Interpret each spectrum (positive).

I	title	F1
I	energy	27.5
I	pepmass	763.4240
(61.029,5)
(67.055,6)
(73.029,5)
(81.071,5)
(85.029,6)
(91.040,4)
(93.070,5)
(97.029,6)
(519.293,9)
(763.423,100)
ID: Small ions: 97.029 C5H5O2+, 93.070 C7H9+. No confident formula. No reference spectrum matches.

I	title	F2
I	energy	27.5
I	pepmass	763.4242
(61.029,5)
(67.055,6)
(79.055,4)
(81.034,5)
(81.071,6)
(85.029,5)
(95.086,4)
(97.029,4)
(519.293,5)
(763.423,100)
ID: Small ions: 97.029 C5H5O2+, 95.086 C7H11+, 85.029 C4H5O2+, 81.071 C6H9+. No confident formula. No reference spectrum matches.

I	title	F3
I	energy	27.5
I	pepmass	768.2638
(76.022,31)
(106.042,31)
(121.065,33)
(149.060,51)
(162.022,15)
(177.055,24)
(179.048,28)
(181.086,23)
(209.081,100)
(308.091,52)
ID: Small ions: 121.065 C8H9O+. No confident formula. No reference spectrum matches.

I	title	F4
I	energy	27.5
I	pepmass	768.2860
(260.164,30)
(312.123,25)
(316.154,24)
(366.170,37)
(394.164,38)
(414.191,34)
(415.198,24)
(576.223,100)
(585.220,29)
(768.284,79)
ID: No confident formula. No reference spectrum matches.

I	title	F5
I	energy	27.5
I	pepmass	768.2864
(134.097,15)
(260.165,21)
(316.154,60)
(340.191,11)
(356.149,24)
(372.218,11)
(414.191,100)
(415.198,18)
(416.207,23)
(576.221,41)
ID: Small ions: 134.097 C9H12N+. No confident formula. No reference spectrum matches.

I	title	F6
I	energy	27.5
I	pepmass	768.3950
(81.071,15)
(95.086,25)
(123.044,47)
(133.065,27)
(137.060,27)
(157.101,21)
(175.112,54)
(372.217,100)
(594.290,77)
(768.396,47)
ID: Small ions: 157.101 C12H13+, 123.044 C7H7O2+, 95.086 C7H11+, 81.071 C6H9+. No confident formula. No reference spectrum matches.

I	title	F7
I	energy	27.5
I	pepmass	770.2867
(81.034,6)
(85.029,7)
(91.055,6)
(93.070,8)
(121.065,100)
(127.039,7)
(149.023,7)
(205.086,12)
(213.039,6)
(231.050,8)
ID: Best ion formula, uncertain: C35H48NO18+. (p = 0.60).
Assigned peaks: m/z 231.050 C9H11O7+; m/z 213.039 C9H9O6+; m/z 205.086 C12H13O3+; m/z 149.023 C8H5O3+; m/z 127.039 C6H7O3+; m/z 121.065 C8H9O+; m/z 93.070 C7H9+; m/z 91.055 C7H7+; m/z 85.029 C4H5O2+; m/z 81.034 C5H5O+

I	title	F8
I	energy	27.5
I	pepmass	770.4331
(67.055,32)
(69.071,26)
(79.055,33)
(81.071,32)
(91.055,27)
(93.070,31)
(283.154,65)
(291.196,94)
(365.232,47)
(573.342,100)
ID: Ion C39H64NO14+, likely [M+NH4]+ of C39H60O14; structure open. (p = 0.75).
Assigned peaks: m/z 573.342 C33H49O8+; m/z 365.232 C21H33O5+; m/z 291.196 C18H27O3+; m/z 283.154 C15H23O5+; m/z 93.070 C7H9+; m/z 91.055 C7H7+; m/z 81.071 C6H9+; m/z 79.055 C6H7+; m/z 69.071 C5H9+; m/z 67.055 C5H7+

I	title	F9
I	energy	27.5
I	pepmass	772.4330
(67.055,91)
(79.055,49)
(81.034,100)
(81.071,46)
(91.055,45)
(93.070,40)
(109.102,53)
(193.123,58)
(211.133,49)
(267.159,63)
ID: Small ions: 109.102 C8H13+, 93.070 C7H9+, 91.055 C7H7+. No confident formula. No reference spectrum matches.

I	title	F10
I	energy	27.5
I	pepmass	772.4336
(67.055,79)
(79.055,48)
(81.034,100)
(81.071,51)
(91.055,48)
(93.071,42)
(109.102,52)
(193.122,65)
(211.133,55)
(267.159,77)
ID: Small ions: 109.102 C8H13+, 93.071 C7H9+, 91.055 C7H7+. No confident formula. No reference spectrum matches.

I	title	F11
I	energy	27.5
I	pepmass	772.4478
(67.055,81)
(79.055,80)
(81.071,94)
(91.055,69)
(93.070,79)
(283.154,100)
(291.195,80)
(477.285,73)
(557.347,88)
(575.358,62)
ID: Ion C39H66NO14+, likely [M+NH4]+ of C39H62O14; structure open. (p = 0.81).
Assigned peaks: m/z 575.358 C33H51O8+; m/z 477.285 C27H41O7+; m/z 291.195 C18H27O3+; m/z 283.154 C15H23O5+; m/z 93.070 C7H9+; m/z 91.055 C7H7+; m/z 81.071 C6H9+; m/z 79.055 C6H7+; m/z 67.055 C5H7+

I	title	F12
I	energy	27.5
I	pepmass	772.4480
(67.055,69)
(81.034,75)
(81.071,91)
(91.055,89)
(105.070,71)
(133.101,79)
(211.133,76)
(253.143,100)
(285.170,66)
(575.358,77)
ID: Ion C39H66NO14+, likely [M+NH4]+ of C39H62O14; structure open. (p = 0.81).
Assigned peaks: m/z 575.358 C33H51O8+; m/z 285.170 C15H25O5+; m/z 253.143 C14H21O4+; m/z 211.133 C12H19O3+; m/z 133.101 C10H13+; m/z 105.070 C8H9+; m/z 91.055 C7H7+; m/z 81.071 C6H9+; m/z 81.034 C5H5O+; m/z 67.055 C5H7+

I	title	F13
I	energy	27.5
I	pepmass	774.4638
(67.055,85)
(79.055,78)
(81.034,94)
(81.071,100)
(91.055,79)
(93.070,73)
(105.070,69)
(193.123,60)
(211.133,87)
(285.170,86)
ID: Best ion formula, uncertain: C39H68NO14+. (p = 0.81).
Assigned peaks: m/z 285.170 C15H25O5+; m/z 211.133 C12H19O3+; m/z 193.123 C12H17O2+; m/z 105.070 C8H9+; m/z 93.070 C7H9+; m/z 91.055 C7H7+; m/z 81.071 C6H9+; m/z 81.034 C5H5O+; m/z 79.055 C6H7+; m/z 67.055 C5H7+

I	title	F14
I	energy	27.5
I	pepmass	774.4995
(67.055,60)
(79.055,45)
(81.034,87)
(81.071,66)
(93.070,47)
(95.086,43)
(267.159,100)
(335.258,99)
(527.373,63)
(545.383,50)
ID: Small ions: 95.086 C7H11+, 93.070 C7H9+. No confident formula. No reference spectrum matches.

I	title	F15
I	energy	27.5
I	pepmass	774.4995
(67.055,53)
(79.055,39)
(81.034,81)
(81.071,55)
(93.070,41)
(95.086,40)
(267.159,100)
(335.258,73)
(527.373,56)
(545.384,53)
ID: Small ions: 95.086 C7H11+, 93.070 C7H9+. No confident formula. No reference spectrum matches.

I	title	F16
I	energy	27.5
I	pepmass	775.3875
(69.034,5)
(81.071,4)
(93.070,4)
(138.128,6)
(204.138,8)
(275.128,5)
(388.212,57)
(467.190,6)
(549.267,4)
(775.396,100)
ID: Small ions: 138.128 C9H16N+, 93.070 C7H9+. No confident formula. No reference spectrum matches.

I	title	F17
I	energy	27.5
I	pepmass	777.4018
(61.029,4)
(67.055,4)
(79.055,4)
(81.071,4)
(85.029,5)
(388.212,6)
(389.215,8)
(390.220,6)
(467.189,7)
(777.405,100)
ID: Small ions: 85.029 C4H5O2+. No confident formula. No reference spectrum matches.

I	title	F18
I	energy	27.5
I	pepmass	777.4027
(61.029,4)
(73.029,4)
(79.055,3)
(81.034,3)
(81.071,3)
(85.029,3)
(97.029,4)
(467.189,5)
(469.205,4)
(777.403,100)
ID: Small ions: 97.029 C5H5O2+, 81.034 C5H5O+. No confident formula. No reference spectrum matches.

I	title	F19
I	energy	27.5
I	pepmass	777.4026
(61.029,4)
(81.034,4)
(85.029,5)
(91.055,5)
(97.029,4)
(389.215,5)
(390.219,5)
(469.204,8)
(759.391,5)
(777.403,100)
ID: Mass differences fit H2O to 759.391. Small ions: 97.029 C5H5O2+, 91.055 C7H7+. No confident formula. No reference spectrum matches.

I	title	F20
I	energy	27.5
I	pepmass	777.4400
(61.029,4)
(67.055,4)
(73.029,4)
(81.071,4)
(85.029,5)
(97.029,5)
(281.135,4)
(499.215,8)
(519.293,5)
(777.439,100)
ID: No confident formula. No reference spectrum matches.

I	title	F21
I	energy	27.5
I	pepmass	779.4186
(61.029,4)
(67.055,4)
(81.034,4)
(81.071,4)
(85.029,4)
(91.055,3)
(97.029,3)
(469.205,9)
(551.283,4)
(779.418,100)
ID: Small ions: 91.055 C7H7+. No confident formula. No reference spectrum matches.

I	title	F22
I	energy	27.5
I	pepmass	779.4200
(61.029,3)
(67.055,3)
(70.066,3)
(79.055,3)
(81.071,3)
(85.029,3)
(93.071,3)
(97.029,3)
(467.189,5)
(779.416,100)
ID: Small ions: 93.071 C7H9+. No confident formula. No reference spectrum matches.

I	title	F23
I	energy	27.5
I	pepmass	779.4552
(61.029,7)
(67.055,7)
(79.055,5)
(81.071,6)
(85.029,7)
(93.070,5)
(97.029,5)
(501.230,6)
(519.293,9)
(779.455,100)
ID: Ion C40H68NaO13+, likely [M+Na]+ of C40H68O13; structure open. (p = 0.81).
Assigned peaks: m/z 779.455 C40H68NaO13+ (precursor); m/z 519.293 C27H44NaO8+; m/z 501.230 C22H38NaO11+; m/z 97.029 C5H5O2+; m/z 93.070 C7H9+; m/z 85.029 C4H5O2+; m/z 81.071 C6H9+; m/z 79.055 C6H7+; m/z 67.055 C5H7+; m/z 61.029 C2H5O2+

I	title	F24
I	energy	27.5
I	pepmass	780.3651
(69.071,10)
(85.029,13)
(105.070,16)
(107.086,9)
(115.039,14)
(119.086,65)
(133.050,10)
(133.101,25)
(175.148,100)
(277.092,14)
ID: Small ions: 133.101 C10H13+, 133.050 C5H9O4+, 119.086 C9H11+, 115.039 C5H7O3+, 107.086 C8H11+, 105.070 C8H9+. No confident formula. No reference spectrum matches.

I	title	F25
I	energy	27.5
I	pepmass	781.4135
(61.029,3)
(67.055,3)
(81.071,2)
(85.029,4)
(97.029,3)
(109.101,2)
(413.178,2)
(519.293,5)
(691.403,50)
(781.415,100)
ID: Small ions: 97.029 C5H5O2+, 85.029 C4H5O2+. No confident formula. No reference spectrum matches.

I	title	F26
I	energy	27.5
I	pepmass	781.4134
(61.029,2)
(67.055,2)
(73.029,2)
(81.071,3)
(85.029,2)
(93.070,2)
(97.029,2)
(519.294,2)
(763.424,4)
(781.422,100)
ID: Small ions: 97.029 C5H5O2+, 93.070 C7H9+, 81.071 C6H9+. No confident formula. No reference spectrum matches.

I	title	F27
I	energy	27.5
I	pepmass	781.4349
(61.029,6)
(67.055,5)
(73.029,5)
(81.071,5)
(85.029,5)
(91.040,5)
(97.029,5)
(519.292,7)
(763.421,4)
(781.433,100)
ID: Ion C39H66NaO14+, likely [M+Na]+ of C39H66O14; structure open. (p = 0.78).
Assigned peaks: m/z 781.433 C39H66NaO14+ (precursor); m/z 519.292 C27H44NaO8+; m/z 97.029 C5H5O2+; m/z 91.040 C3H7O3+; m/z 85.029 C4H5O2+; m/z 81.071 C6H9+; m/z 73.029 C3H5O2+; m/z 67.055 C5H7+; m/z 61.029 C2H5O2+

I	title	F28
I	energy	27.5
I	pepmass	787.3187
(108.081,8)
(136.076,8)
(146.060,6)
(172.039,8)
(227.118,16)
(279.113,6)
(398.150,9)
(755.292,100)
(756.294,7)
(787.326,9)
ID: Mass differences fit CH4O to 755.292. Small ions: 136.076 C8H10NO+, 108.081 C7H10N+. No confident formula. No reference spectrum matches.

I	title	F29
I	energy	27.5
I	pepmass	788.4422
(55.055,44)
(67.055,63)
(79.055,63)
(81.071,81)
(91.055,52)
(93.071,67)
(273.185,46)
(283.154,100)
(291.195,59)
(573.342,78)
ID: Best ion formula, uncertain: C39H66NO15+. (p = 0.78).
Assigned peaks: m/z 291.195 C18H27O3+; m/z 283.154 C15H23O5+; m/z 273.185 C18H25O2+; m/z 93.071 C7H9+; m/z 91.055 C7H7+; m/z 81.071 C6H9+; m/z 79.055 C6H7+; m/z 67.055 C5H7+; m/z 55.055 C4H7+

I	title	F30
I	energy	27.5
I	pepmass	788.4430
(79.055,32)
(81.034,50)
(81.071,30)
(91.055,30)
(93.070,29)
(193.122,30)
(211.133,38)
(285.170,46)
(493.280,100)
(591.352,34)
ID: Ion C39H66NO15+, likely [M+NH4]+ of C39H62O15; structure open. (p = 0.78).
Assigned peaks: m/z 591.352 C33H51O9+; m/z 493.280 C27H41O8+; m/z 285.170 C15H25O5+; m/z 211.133 C12H19O3+; m/z 193.122 C12H17O2+; m/z 93.070 C7H9+; m/z 91.055 C7H7+; m/z 81.071 C6H9+; m/z 81.034 C5H5O+; m/z 79.055 C6H7+

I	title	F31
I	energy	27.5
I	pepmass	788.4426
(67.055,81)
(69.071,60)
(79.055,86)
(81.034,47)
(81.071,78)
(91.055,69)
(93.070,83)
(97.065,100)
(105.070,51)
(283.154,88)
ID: Small ions: 105.070 C8H9+, 97.065 C6H9O+, 93.070 C7H9+, 91.055 C7H7+. No confident formula. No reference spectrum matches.

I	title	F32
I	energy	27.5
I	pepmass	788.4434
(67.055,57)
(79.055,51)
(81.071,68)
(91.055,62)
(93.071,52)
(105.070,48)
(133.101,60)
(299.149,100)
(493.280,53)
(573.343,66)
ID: Small ions: 133.101 C10H13+, 105.070 C8H9+. No confident formula. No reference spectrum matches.

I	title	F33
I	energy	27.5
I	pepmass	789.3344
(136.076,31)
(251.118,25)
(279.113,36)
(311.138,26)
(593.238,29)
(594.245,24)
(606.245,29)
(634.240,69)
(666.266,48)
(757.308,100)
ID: Ion C41H49N4O12+, likely [M+H]+ of C41H48N4O12; structure open. (p = 0.77).
Assigned peaks: m/z 757.308 C40H45N4O11+; m/z 666.266 C34H40N3O11+; m/z 634.240 C33H36N3O10+; m/z 606.245 C32H36N3O9+; m/z 594.245 C31H36N3O9+; m/z 311.138 C18H19N2O3+; m/z 279.113 C17H15N2O2+; m/z 251.118 C16H15N2O+; m/z 136.076 C8H10NO+

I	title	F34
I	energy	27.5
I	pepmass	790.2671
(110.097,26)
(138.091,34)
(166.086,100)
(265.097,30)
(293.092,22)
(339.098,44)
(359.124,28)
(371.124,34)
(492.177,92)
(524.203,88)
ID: Small ions: 166.086 C9H12NO2+, 138.091 C8H12NO+, 110.097 C7H12N+. No confident formula. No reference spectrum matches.

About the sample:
Species named by the depositors: Stemona japonica
Mass spectrometer: Q Exactive
Dataset: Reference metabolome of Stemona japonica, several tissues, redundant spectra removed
